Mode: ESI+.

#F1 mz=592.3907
>70%: 89.0599 [C4H9O2+], 133.0861 [C6H13O3+] | 30-70%: 177.1125 [C8H17O4+] | 10-30%: 87.0442 [C4H7O2+], 547.3306, 592.3877 [C26H58NO13+ (precursor)] | <10%: 131.0700 [C6H11O3+], 175.0967 [C8H15O4+], 220.0470, 221.1387 [C10H21O5+]
Call: Ion C26H58NO13+, likely [M+NH4]+ of C26H54O13; structure open. Likely class: Organooxygen compounds. RT 4.5 min.
Chance of each structure for C26H54O13 [M+NH4]+: CCOCCOCCOCCOCCOCCOCCOCCOCCOCCOCCOCCOCCO (0.43) | OCCOCCOCCOCCOCCOCCCCOCCOCCOCCOCCOCCOCCO (0.05) | none of these (0.52)

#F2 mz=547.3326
>70%: 89.0598 [C4H9O2+ (*CCOCCO)] | 30-70%: 133.0860 [C6H13O3+ (*CCOCCOCCO)] | 10-30%: 87.0440 [C4H7O2+], 177.1126 [C8H17O4+ (*CCOCCOCCOCCO)] | <10%: 93.0701 [C7H9+], 109.0649 [C7H9O+], 137.8497, 164.7937, 176.0446, 323.1810
Call: Likely dodecaethylene glycol, OCCOCCOCCOCCOCCOCCOCCOCCOCCOCCOCCOCCO (C24H50O13, [M+H]+). Likely class: Organooxygen compounds. RT 4.5 min.
Chance of each structure for C24H50O13 [M+H]+: dodecaethylene glycol, OCCOCCOCCOCCOCCOCCOCCOCCOCCOCCOCCOCCO (0.82) | none of these (0.18)

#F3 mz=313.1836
>70%: 313.1852 [C17H29O3S+ (precursor)] | 30-70%: 111.0264 [C6H7S+], 141.0370 [C7H9OS+ (C10H20O2 lost)], 157.0320 [C7H9O2S+ (C10H20O lost)], 295.1735 [C17H27O2S+ (H2O lost)] | 10-30%: 95.0856 [C7H11+], 97.0108 [C5H5S+], 113.0420 [C6H9S+], 145.1013 [C11H13+ (C6H16O3S lost)], 159.0476 [C7H11O2S+ (C10H18O lost)]
Call: Best ion formula, uncertain: C17H29O3S+. RT 4.5 min.

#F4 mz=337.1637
>70%: 337.1636 [C18H25O6+ (precursor)] | 10-30%: 301.1437 [C18H21O4+ (2 H2O lost)], 319.1582 | <10%: 107.0857 [C8H11+], 119.0860 [C9H11+], 145.1014 [C11H13+ (C7H12O6 lost)], 171.1171 [C13H15+ (C5H10O6 lost)], 175.1123 [C12H15O+ (C6H10O5 lost)], 199.1120 [C14H15O+ (C4H10O5 lost)], 255.1380 [C17H19O2+ (CH6O4 lost)]
Call: Ion C18H25O6+, likely [M+H]+ of C18H24O6; structure open. This scan alone may not settle the call. RT 4.5 min.

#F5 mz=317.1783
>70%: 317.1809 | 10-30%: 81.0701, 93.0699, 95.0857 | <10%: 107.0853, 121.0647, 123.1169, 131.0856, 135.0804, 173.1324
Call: Tentative formulas, best first: C16H29O4S+ (score 0.54, explains 95%). If right, neutral C16H28O4S, [M+H]+. If C16H29O4S+: peaks explained: 173.1324 C13H17+, 135.0804 C9H11O+, 131.0856 C10H11+, 123.1169 C9H15+, 121.0647 C8H9O+, 107.0853 C8H11+, 95.0857 C7H11+, 93.0699 C7H9+, 81.0701 C6H9+. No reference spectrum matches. RT 4.6 min.

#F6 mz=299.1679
>70%: 299.1692 [C16H27O3S+ (precursor)] | 30-70%: 81.0701 [C6H9+], 141.0733 [C8H13S+ (C8H14O3 lost)], 173.1325 [C13H17+ (C3H10O3S lost)] | 10-30%: 93.0700 [C7H9+], 95.0856 [C7H11+], 107.0855 [C8H11+ (C8H16O3S lost)], 121.1015 [C9H13+ (C7H14O3S lost)], 123.1168 [C9H15+ (C7H12O3S lost)], 187.1482 [C14H19+ (C2H8O3S lost)]
Call: Best ion formula, uncertain: C16H27O3S+. This scan alone may not settle the call. RT 4.6 min.

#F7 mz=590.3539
>70%: 590.3551 [C29H52NO11+ (precursor)] | 30-70%: 430.2789 [C22H40NO7+ (C7H12O4 lost)] | 10-30%: 107.0855 [C8H11+], 109.0648 [C7H9O+], 121.1012 [C9H13+], 226.1436 [C12H20NO3+], 244.1545 [C12H22NO4+], 262.1660, 412.2697 [C22H38NO6+ (C7H14O5 lost)], 572.3447 [C29H50NO10+ (H2O lost)]
Call: Best ion formula, uncertain: C29H52NO11+. RT 4.6 min.

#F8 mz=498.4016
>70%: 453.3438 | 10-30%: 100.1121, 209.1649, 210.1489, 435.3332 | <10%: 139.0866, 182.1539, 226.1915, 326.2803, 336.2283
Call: Losses from the precursor: C2H7N to 453.3438. Small ions: 100.1121 C6H14N+. No formula scored well. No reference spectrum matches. RT 4.7 min.

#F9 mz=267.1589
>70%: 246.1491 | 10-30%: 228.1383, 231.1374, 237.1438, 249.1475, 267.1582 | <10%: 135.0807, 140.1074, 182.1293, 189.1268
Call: Ion formula C15H23O4+; adduct and structure open. Some main peaks are unassigned, so the spectrum may be mixed. RT 4.7 min.

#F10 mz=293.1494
>70%: 293.1492 [C15H21N2O4+ (precursor)] | 30-70%: 247.1459, 275.1025 | 10-30%: 112.0759 [C6H10NO+ (C9H11NO3 lost)], 124.0757 [C7H10NO+ (C8H11NO3 lost)], 178.0863 [C10H12NO2+ (C5H9NO2 lost)], 248.1283 [C14H18NO3+ (CH3NO lost)], 257.0920, 275.1360, 276.1227 [C15H18NO4+ (NH3 lost)]
Call: Ion formula C15H21N2O4+; adduct and structure open. RT 4.7 min.
Chance of each structure for C15H20N2O4 [M+H]+: Bripiodionen, CC(C)C1OC(=C2C(=O)C(CC(N)=O)N=C2O)C=CC1C (0.11) | Epiderstatin, CC1CC(C)C(O)=NC1=CC(=O)CC1CC(=O)N=C(O)C1 (0.08) | none of these (0.81)

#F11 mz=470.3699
>70%: 453.3436 [C24H45N4O4+ (NH3 lost)] | 10-30%: 100.1120 [C6H14N+], 209.1649 [C12H21N2O+], 210.1488 [C12H20NO2+], 435.3330 [C24H43N4O3+ (H2O + NH3 lost)] | <10%: 182.1539 [C11H20NO+], 226.1914 [C12H24N3O+], 326.2801, 336.2281
Call: Tentatively O=C1CCCCC(=O)NCCCCCCNC(=O)CCCCC(=O)NCCCCCCN1 (C24H44N4O4, [M+NH4]+). Likely class: Lactams. RT 4.7 min.
Chance of each structure for C24H44N4O4 [M+NH4]+: O=C1CCCCC(=O)NCCCCCCNC(=O)CCCCC(=O)NCCCCCCN1 (0.68) | none of these (0.32)

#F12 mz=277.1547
>70%: 277.1548 [C15H21N2O3+ (precursor)] | 30-70%: 259.1454 | 10-30%: 124.0759 [C7H10NO+ (C8H11NO2 lost)], 244.1208 [C14H16N2O2+•] | <10%: 136.0755 [C8H10NO+ (C7H11NO2 lost)], 138.0915 [C8H12NO+ (C7H9NO2 lost)], 230.1049 [C13H14N2O2+•], 232.1119, 236.1280 [C13H18NO3+ (C2H3N lost)], 260.1275 [C15H18NO3+ (NH3 lost)]
Call: Ion formula C15H21N2O3+; adduct and structure open. RT 4.8 min.

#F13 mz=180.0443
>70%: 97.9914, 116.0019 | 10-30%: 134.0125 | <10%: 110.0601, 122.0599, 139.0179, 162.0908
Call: Likely calcium adduct ion: CaC6H10N3O+. RT 4.8 min.

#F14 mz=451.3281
>70%: 210.1492 [C12H20NO2+], 354.2390 [C18H32N3O4+ (C6H11N lost)] | 30-70%: 337.2141 [C21H27N3O+•] | 10-30%: 98.0965 [C6H12N+], 128.0703 [C6H10NO2+], 182.1538 [C11H20NO+], 209.1655 [C12H21N2O+], 227.1756 [C12H23N2O2+], 336.2277 [C18H30N3O3+ (C6H13NO lost)], 451.3329 [C24H43N4O4+ (precursor)]
Call: Ion C24H43N4O4+, likely [M+H]+ of C24H42N4O4; structure open. Likely class: Lactams. RT 4.8 min.
Chance of each structure for C24H42N4O4 [M+H]+: O=C1CCCCC(=O)NCCCCCCNC(=O)CCCCC(=O)NCCCCC=CN1 (in silico) (0.15) | none of these (0.85)

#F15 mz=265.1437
>70%: 265.1438 [C15H21O4+ (precursor)] | 30-70%: 159.1169 [C12H15+ (C3H6O4 lost)], 188.1067, 247.1344 | 10-30%: 145.1011 [C11H13+ (C4H8O4 lost)], 147.0804 [C10H11O+ (C5H10O3 lost)], 173.1328 [C13H17+ (C2H4O4 lost)], 201.1272 [C14H17O+ (CH2O2 + H2O lost)], 205.1216 [C13H17O2+ (C2H4O2 lost)], 229.1219 [C15H17O2+ (2 H2O lost)]
Call: Ion C15H21O4+, likely [M+H]+ of C15H20O4; structure open. RT 4.9 min.

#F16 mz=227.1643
>70%: 100.1121, 109.1013 [C8H13+ (C5H10O3 lost)] | 30-70%: 123.0805 [C8H11O+ (C5H12O2 lost)], 127.1118 [C8H15O+ (C5H8O2 lost)], 151.1119 [C10H15O+ (C3H8O2 lost)] | 10-30%: 99.0441 [C5H7O2+ (C8H16O lost)], 125.0962 [C8H13O+ (C5H10O2 lost)], 133.1012 [C10H13+ (C3H10O3 lost)], 191.1433 [C13H19O+ (2 H2O lost)], 209.1532 [C13H21O2+ (H2O lost)]
Call: Ion C13H23O3+, likely [M+H]+ of C13H22O3; structure open. RT 4.9 min.
Chance of each structure for C13H22O3 [M+H]+: 6,6-dimethyl-2,5,10-undecanetrione, CC(=O)CCCC(C)(C)C(=O)CCC(C)=O (0.19) | none of these (0.81)

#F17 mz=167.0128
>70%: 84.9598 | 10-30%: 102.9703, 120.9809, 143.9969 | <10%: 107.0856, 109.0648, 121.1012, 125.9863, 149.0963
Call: Likely inorganic or metal-containing ion. RT 4.9 min.

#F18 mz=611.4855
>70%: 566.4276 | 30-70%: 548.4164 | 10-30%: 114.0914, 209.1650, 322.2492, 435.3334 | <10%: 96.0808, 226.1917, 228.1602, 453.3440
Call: Losses from the precursor: C2H7N to 566.4276. Small ions: 114.0914 C6H12NO+, 96.0808 C6H10N+. No formula scored well. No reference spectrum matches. RT 4.9 min.

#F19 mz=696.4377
>70%: 89.0598 [C4H9O2+ (*CCOCCO)] | 30-70%: 133.0860 [C6H13O3+ (*CCOCCOCCO)] | 10-30%: 87.0441 [C4H7O2+], 177.1122 [C8H17O4+ (*CCOCCOCCOCCO)] | <10%: 107.0704 [C4H11O3+ (*OCCOCCO)], 113.0598, 131.0703, 161.1172, 175.0963, 679.4079
Call: Likely HO-PEG15-OH, OCCOCCOCCOCCOCCOCCOCCOCCOCCOCCOCCOCCOCCOCCOCCO (C30H62O16, [M+NH4]+). Likely class: Organooxygen compounds. RT 4.9 min.
Chance of each structure for C30H62O16 [M+NH4]+: HO-PEG15-OH, OCCOCCOCCOCCOCCOCCOCCOCCOCCOCCOCCOCCOCCOCCOCCO (0.89) | none of these (0.11)

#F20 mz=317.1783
>70%: 317.1785 [C16H29O4S+ (precursor)] | 10-30%: 81.0701 [C6H9+], 93.0699 [C7H9+], 95.0856 [C7H11+] | <10%: 107.0855 [C8H11+], 121.0648 [C8H9O+ (C8H20O3S lost)], 123.1168 [C9H15+ (C7H14O4S lost)], 163.0754 [C10H11O2+ (C6H18O2S lost)], 173.1326 [C13H17+ (C3H12O4S lost)], 181.0860 [C10H13O3+ (C6H16OS lost)]
Call: Best ion formula, uncertain: C16H29O4S+. Another ion of the same compound would help confirm this. RT 4.9 min.

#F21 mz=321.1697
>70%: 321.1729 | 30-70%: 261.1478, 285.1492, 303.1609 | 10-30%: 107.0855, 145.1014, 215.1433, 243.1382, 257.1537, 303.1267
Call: Losses from the precursor: 2 H2O to 285.1492, C2H4O2 to 261.1478, CH2O2 + H2O to 257.1537. Small ions: 145.1014 C11H13+, 107.0855 C8H11+. No formula scored well. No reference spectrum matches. RT 5.0 min.

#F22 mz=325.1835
>70%: 119.0856 [C9H11+] | 30-70%: 81.0701 [C6H9+], 91.0543 [C7H7+], 93.0700 [C7H9+], 95.0855 [C7H11+], 105.0699 [C8H9+], 107.0856 [C8H11+], 133.1012 [C10H13+ (C8H16O3S lost)], 137.0961 [C9H13O+ (C9H16O2S lost)] | 10-30%: 121.1013 [C9H13+]
Call: Best ion formula, uncertain: C18H29O3S+. This spectrum alone may not be enough to confirm it. RT 5.0 min.

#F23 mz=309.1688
>70%: 309.1685 [C17H25O5+ (precursor)] | 10-30%: 107.0856 [C8H11+], 109.0649 [C7H9O+], 119.0855 [C9H11+ (C8H14O5 lost)], 133.1015 [C10H13+ (C7H12O5 lost)], 175.1120 [C12H15O+ (C5H10O4 lost)], 217.1233 [C14H17O2+ (C3H8O3 lost)], 245.1539 [C16H21O2+ (CH2O2 + H2O lost)], 273.1494 [C17H21O3+ (2 H2O lost)], 291.1605
Call: Ion C17H25O5+, likely [M+H]+ of C17H24O5; structure open. RT 5.0 min.

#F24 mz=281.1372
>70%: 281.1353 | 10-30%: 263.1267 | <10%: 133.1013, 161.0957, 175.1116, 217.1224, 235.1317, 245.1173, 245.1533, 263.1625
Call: Losses from the precursor: H2O to 263.1267, 2 H2O to 245.1173, CH2O2 to 235.1317, CH2O2 + H2O to 217.1224. Small ions: 161.0957 C11H13O+, 133.1013 C10H13+. No formula scored well. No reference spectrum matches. RT 5.0 min.

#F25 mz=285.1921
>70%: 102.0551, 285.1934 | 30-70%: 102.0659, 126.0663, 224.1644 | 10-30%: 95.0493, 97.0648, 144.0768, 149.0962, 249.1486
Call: Tentative formulas, best first: C13H25N4O3+ (score 0.89, explains 88%). If right, neutral C13H24N4O3, [M+H]+. If C13H25N4O3+: fragment formulas: 149.0962 C10H13O+, 144.0768 C5H10N3O2+, 126.0663 C5H8N3O+, 102.0659 C3H8N3O+, 102.0551 C4H8NO2+, 97.0648 C6H9O+, 95.0493 C6H7O+. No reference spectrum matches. RT 5.0 min.

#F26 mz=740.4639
>70%: 89.0598 [C4H9O2+ (*CCOCCO)] | 30-70%: 133.0860 [C6H13O3+ (*CCOCCOCCO)] | 10-30%: 87.0441 [C4H7O2+], 177.1122 [C8H17O4+ (*CCOCCOCCOCCO)] | <10%: 107.0703, 117.0911, 131.0706 [C6H11O3+], 283.1742, 723.4351
Call: Likely HO-PEG16-OH, OCCOCCOCCOCCOCCOCCOCCOCCOCCOCCOCCOCCOCCOCCOCCOCCO (C32H66O17, [M+NH4]+). Likely class: Organooxygen compounds. RT 5.0 min.
Chance of each structure for C32H66O17 [M+NH4]+: HO-PEG16-OH, OCCOCCOCCOCCOCCOCCOCCOCCOCCOCCOCCOCCOCCOCCOCCOCCO (0.84) | none of these (0.16)

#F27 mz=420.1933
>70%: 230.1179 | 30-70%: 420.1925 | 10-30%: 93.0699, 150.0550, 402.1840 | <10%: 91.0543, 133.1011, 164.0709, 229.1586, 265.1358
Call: Losses from the precursor: H2O to 402.1840. Small ions: 93.0699 C7H9+, 91.0543 C7H7+. Tentative formulas, best first: C23H31ClNO4+ (score 0.10, explains 84%). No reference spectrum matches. RT 5.0 min.

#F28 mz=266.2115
>70%: 266.2116 [C16H28NO2+ (precursor)] | 10-30%: 84.0809 [C5H10N+ (C11H18O2 lost)], 147.1168 [C11H15+ (C5H13NO2 lost)], 248.1283 | <10%: 93.0699 [C7H9+ (C9H19NO2 lost)], 121.1012 [C9H13+ (C7H15NO2 lost)], 149.1326 [C11H17+ (C5H11NO2 lost)], 188.1069, 202.1225, 249.1122
Call: Best ion formula, uncertain: C16H28NO2+. RT 5.1 min.

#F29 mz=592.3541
>70%: 89.0598 [C4H9O2+], 133.0860 [C6H13O3+] | 10-30%: 87.0441 [C4H7O2+], 177.1125 [C8H17O4+], 205.1078 [C9H17O5+] | <10%: 98.0421, 107.0852 [C8H11+], 117.0543 [C5H9O3+], 270.2549, 474.4699
Call: Ion C25H54NO14+, likely [M+NH4]+ of C25H50O14; structure open. Likely class: Carboxylic acids and derivatives. RT 5.1 min.
Chance of each structure for C25H50O14 [M+NH4]+: O=C(O)CCOCCOCCOCCOCCOCCOCCOCCOCCOCCOCCOCCO (0.13) | O=COCCOCCOCCOCCOCCOCCOCCOCCOCCOCCOCCOCCO (in silico) (0.12) | COC(=O)COCCOCCOCCOCCOCCOCCOCCOCCOCCOCCOCCO (0.09) | none of these (0.66)

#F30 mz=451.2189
>70%: 434.1926 [C21H28N3O7+ (NH3 lost)] | 30-70%: 345.1813 [C19H25N2O4+ (C2H6N2O3 lost)], 363.1920 [C19H27N2O5+ (C2H4N2O2 lost)] | 10-30%: 229.1340 [C14H17N2O+], 372.1921 [C20H26N3O4+ (CH5NO3 lost)], 390.2028 [C20H28N3O5+ (CH3NO2 lost)] | <10%: 241.1333, 256.1449 [C15H18N3O+ (C6H13NO6 lost)]
Call: Best ion formula, uncertain: C21H31N4O7+. RT 5.1 min.

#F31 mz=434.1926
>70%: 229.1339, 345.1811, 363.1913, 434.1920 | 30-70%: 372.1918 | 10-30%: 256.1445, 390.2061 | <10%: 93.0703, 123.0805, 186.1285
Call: Small ions: 123.0805 C8H11O+. Tentative formulas, best first: C21H28N3O7+ (score 0.16, explains 84%). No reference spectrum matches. RT 5.1 min.

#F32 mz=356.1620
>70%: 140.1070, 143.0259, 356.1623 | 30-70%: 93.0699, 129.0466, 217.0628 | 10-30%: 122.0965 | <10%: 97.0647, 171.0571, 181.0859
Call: Likely calcium adduct ion: CaC15H28N2O5+. RT 5.2 min.

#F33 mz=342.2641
>70%: 206.1389 [C9H20NO4+ (C10H16 lost)], 274.2016 [C14H28NO4+ (C5H8 lost)] | 30-70%: 116.0706 [C5H10NO2+], 342.2636 [C19H36NO4+ (precursor)] | 10-30%: 89.0598, 98.0602 [C5H8NO+], 176.1069 [C11H14NO+ (C8H22O3 lost)], 272.1849 [C14H26NO4+ (C5H10 lost)], 289.1436, 307.1539
Call: Best ion formula, uncertain: C19H36NO4+. RT 5.2 min.

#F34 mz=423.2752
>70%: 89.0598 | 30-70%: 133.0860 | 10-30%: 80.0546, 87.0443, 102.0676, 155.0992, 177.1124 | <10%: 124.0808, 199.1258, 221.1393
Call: Small ions: 133.0860 C6H13O3+, 89.0598 C4H9O2+, 87.0443 C4H7O2+. No formula scored well. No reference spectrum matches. RT 5.3 min.

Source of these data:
Source given for the study: environmental samples
Instrument: Q Exactive
Extract: solid phase extraction (PPL), methanol
Material: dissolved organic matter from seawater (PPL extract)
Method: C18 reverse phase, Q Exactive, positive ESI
Project: Lab ETNP 2017 and 2018
Keywords: DOM, marine metabolomes
